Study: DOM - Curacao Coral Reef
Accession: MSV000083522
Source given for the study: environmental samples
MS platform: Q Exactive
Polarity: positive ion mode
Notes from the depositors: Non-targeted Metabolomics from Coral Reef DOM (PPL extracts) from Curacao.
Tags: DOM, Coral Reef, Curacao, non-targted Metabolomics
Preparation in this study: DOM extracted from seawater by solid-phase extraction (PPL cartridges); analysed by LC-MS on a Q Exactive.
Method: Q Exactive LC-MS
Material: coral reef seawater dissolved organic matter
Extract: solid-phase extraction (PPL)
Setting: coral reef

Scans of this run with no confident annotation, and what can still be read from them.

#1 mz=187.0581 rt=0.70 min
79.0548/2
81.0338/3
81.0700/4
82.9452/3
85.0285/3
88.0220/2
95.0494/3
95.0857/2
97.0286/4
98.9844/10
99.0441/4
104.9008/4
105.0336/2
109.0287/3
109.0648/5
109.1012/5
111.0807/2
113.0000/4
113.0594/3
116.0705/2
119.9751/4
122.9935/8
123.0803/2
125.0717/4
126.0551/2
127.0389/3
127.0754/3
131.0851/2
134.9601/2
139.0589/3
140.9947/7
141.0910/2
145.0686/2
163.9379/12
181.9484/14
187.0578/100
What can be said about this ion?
Best ion formula, uncertain: C6H12NaO5+. This scan alone may not settle the call.

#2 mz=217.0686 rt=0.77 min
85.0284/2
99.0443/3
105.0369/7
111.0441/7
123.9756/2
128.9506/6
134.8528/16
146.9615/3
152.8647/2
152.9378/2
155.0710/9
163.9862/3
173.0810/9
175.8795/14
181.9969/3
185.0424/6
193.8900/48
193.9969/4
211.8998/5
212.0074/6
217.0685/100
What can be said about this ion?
Best ion formula, uncertain: C7H14NaO6+. This scan alone may not settle the call.

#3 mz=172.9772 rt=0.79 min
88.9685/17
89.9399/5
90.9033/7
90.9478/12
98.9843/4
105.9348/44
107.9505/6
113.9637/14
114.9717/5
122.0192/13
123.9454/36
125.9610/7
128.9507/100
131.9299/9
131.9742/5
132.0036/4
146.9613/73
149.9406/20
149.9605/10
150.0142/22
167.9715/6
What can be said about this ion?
Likely inorganic or metal-containing ion.

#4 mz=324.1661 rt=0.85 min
81.0339/6 "C5H5O+"
84.0447/7 "C4H6NO+"
85.0288/7 "C4H5O2+"
87.0444/8 "C4H7O2+"
88.0758/15 "C4H10NO+"
98.0601/9 "C5H8NO+"
111.0445/8 "C6H7O2+"
112.0507/12
112.0760/9 "C6H10NO+"
118.0864/6 "C5H12NO2+"
121.0285/39 "C7H5O2+"
123.0444/7 "C7H7O2+"
126.0550/20 "C6H8NO2+"
130.0863/26 "C6H12NO2+"
137.0599/6 "C8H9O2+"
144.1020/19 "C7H14NO2+"
146.0817/6 "C6H12NO3+"
151.0395/7 "C8H7O3+"
160.0972/11 "C7H14NO3+"
165.0552/6 "C9H9O3+"
168.0659/10 "C8H10NO3+"
169.0505/6 "C8H9O4+"
181.0495/27
193.0504/6 "C10H9O4+"
196.0608/6
198.0772/6
211.0608/12 "C10H11O5+"
228.0880/6
246.0981/7 "C10H16NO6+ loss of C3H10O2"
262.1646/10 "C12H24NO5+ loss of CH2O3"
274.1290/11 "C12H20NO6+ loss of CH6O2"
288.1096/25
292.1388/27 "C12H22NO7+ loss of CH4O"
306.1187/7
306.1548/48 "C13H24NO7+ loss of H2O"
324.1666/100 "precursor"
What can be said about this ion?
Likely formula C13H25NO8 ([M+H]+, ion C13H26NO8+).

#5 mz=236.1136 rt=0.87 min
84.0446/37 "C4H6NO+"
90.0549/5 "C3H8NO2+"
96.0446/15 "C5H6NO+"
97.0285/19 "C5H5O2+"
98.0602/14 "C5H8NO+"
108.0443/4 "C6H6NO+"
109.0284/5 "C6H5O2+"
111.0440/18 "C6H7O2+"
115.0386/5 "C5H7O3+"
120.0476/14
126.0550/100 "C6H8NO2+"
127.0388/7 "C6H7O3+"
138.0550/98 "C7H8NO2+ loss of C2H10O4"
144.0656/59 "C6H10NO3+ loss of C3H8O3"
160.0788/9
168.0657/24 "C8H10NO3+ loss of CH8O3"
178.0894/51
186.0762/34 "C8H12NO4+ loss of CH6O2"
200.0915/5 "C9H14NO4+ loss of 2 H2O"
204.0867/32 "C8H14NO5+ loss of CH4O"
218.0814/4
218.1019/6 "C9H16NO5+ loss of H2O"
Which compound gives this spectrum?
Likely Methyl 2-acetamido-2-deoxy-glucopyranoside, COC1OC(CO)C(O)C(O)C1NC(C)=O or a close isomer (C9H17NO6, [M+H]+). Class: Organooxygen compounds.

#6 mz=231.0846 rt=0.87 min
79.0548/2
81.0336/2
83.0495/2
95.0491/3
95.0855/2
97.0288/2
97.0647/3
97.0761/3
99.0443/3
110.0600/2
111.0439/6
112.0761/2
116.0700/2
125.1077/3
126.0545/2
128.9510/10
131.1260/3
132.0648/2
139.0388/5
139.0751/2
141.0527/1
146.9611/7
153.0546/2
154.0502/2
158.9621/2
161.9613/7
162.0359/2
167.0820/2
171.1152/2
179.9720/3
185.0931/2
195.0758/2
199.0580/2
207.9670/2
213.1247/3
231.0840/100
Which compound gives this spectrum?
Best ion formula, uncertain: C8H16NaO6+. This scan alone may not settle the call.

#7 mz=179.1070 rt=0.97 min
80.0497/16
81.0457/2
81.0530/12
87.0442/3 "C4H7O2+ loss of C7H8"
95.0854/1 "C7H11+ loss of C4H4O2"
97.0283/2 "C5H5O2+ loss of C6H10"
99.0440/2 "C5H7O2+ loss of C6H8"
105.0697/1 "C8H9+ loss of C3H6O2"
121.0644/1 "C8H9O+ loss of C3H6O"
122.0727/2
133.1012/3 "C10H13+ loss of CH2O2"
136.0883/9 "C9H12O+•"
137.0958/1 "C9H13O+ loss of C2H2O"
155.9752/2
161.0962/32 "C11H13O+ loss of H2O"
179.1062/100 "precursor"
Identity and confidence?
Likely formula C11H14O2 ([M+H]+, ion C11H15O2+).

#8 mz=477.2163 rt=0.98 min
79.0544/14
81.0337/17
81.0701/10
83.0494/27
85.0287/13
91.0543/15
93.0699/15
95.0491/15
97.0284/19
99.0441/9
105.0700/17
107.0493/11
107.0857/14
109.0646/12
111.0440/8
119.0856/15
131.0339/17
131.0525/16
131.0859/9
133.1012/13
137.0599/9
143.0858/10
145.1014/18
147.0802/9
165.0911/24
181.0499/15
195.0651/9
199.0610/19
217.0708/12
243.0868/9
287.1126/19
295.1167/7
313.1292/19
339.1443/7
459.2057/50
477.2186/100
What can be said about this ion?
Losses from the precursor: H2O to 459.2057. By mass alone: 165.0911 C10H13O2+, 145.1014 C11H13+, 143.0858 C11H11+, 137.0599 C8H9O2+, 133.1012 C10H13+, 131.0859 C10H11+, 131.0339 C5H7O4+, 119.0856 C9H11+, 111.0440 C6H7O2+, 109.0646 C7H9O+, 107.0857 C8H11+, 107.0493 C7H7O+, 105.0700 C8H9+, 99.0441 C5H7O2+, 97.0284 C5H5O2+, 95.0491 C6H7O+, 93.0699 C7H9+, 91.0543 C7H7+, 85.0287 C4H5O2+, 83.0494 C5H7O+, 81.0701 C6H9+, 81.0337 C5H5O+, 79.0544 C6H7+. Tentative formulas, best first: C23H33N4O5S+ 0.19; C17H34N4NaO10+ 0.18. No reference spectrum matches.
